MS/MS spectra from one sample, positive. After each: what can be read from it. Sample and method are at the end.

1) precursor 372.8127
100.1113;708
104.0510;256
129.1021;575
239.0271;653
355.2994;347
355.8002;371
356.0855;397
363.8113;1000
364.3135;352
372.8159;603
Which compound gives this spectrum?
Low-mass fragments fit 100.1113 C6H14N+. Elutes at 8.0 min.

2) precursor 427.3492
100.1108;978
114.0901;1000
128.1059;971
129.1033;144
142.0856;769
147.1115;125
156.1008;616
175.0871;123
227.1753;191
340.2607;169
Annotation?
Tentative formulas, best first: C24H47N2O4+ 0.61. The first would be C24H46N2O4 as [M+H]+. If C24H47N2O4+: fragment formulas: 227.1753 C12H23N2O2+, 175.0871 C10H11N2O+, 156.1008 C8H14NO2+, 147.1115 C6H15N2O2+, 142.0856 C7H12NO2+, 129.1033 C6H13N2O+, 128.1059 C7H14NO+, 114.0901 C6H12NO+, 100.1108 C6H14N+. Elutes at 8.1 min.

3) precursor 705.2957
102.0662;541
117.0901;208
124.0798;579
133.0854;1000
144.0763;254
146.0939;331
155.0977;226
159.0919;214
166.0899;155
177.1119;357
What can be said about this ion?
Ion C39H41N6O7+, likely [M+H]+ of C39H40N6O7; structure open. Elutes at 8.2 min.
Fragment ions: 159.0919 C10H11N2+; 146.0939 C10H12N+; 144.0763 C5H10N3O2+; 117.0901 C6H13O2+; 102.0662 C3H8N3O+

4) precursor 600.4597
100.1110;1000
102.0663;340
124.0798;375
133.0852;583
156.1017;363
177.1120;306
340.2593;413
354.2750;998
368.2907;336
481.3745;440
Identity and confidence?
Tentative composition C30H66NO10+. A better scan would help confirm this. Elutes at 8.5 min.
Fragment ions: 481.3745 C25H53O8+ (C5H13NO2 lost); 177.1120 C8H17O4+; 156.1017 C8H14NO2+; 133.0852 C6H13O3+

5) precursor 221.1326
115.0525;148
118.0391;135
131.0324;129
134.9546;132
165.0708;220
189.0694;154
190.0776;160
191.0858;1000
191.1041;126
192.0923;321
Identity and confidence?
Tentative formulas, best first: C17H17+ 0.60. If C17H17+: peaks explained: 191.0858 C15H11+, 165.0708 C13H9+, 115.0525 C9H7+. Mass differences fit C4H8 to 165.0708. Elutes at 8.7 min.

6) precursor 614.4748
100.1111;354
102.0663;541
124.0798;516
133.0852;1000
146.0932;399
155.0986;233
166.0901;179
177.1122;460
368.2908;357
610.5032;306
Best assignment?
Tentative composition C31H68NO10+. Elutes at 8.9 min.
Fragment ions: 177.1122 C8H17O4+; 133.0852 C6H13O3+

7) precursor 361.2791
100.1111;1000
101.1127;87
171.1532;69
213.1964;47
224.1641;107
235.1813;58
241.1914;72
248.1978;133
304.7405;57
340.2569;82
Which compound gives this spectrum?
Tentative formulas, best first: C22H37N2O2+ 0.11. Low-mass fragments fit 100.1111 C6H14N+. Elutes at 8.9 min.

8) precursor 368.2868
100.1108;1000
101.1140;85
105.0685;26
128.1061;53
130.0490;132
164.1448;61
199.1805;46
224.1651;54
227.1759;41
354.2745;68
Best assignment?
Tentative formulas, best first: C20H38N3O3+ 0.44. Low-mass fragments fit 100.1108 C6H14N+. Elutes at 9.0 min.

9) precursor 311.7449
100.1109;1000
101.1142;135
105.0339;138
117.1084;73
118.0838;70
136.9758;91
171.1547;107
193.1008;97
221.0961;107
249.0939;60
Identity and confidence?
Low-mass fragments fit 100.1109 C6H14N+. Elutes at 9.3 min.

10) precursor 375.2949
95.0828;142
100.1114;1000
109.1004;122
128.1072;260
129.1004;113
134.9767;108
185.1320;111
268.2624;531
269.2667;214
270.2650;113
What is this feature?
Tentative formulas, best first: C23H39N2O2+ 0.11. Low-mass fragments fit 100.1114 C6H14N+. Elutes at 9.3 min.

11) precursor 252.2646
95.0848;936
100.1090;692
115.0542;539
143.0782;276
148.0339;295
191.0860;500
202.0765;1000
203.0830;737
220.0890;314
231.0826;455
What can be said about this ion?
Tentative composition C17H34N+. A better scan would help confirm this. Much of the strong signal is not assigned to this ion. Elutes at 9.4 min.

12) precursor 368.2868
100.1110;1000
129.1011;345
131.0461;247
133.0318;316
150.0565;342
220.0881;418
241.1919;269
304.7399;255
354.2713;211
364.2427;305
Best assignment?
Low-mass fragments fit 100.1110 C6H14N+. Elutes at 9.8 min.

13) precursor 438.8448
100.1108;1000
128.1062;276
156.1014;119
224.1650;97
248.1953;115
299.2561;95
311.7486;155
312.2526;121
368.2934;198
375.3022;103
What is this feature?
Low-mass fragments fit 100.1108 C6H14N+. Elutes at 9.9 min.

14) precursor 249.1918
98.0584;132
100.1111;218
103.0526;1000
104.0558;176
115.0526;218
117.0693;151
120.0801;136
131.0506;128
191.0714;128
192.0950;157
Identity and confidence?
Tentative formulas, best first: C15H25N2O+ 0.38. Low-mass fragments fit 100.1111 C6H14N+. Elutes at 9.9 min.

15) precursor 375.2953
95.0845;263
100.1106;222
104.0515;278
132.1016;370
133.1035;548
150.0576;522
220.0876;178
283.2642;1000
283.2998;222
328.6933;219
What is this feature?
Low-mass fragments fit 100.1106 C6H14N+. Elutes at 10.7 min.

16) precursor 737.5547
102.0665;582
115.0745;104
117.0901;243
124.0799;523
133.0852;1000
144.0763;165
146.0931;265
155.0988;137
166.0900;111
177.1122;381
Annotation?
Tentative composition C40H78N2NaO8+. Another ion of the same compound would help confirm this. Elutes at 11.0 min.
Fragment ions: 146.0931 C8H13NNa+; 144.0763 C8H11NNa+; 117.0901 C6H13O2+; 115.0745 C6H11O2+

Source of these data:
Species: Photorhabdus or Xenorhabdus
Acquired on: impact
Preparation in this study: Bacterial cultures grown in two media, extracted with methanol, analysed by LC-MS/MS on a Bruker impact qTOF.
Material: bacterial culture extract
Extract: methanol
Method: Bruker impact qTOF LC-MS/MS
Title: PhotoXeno Thai screen
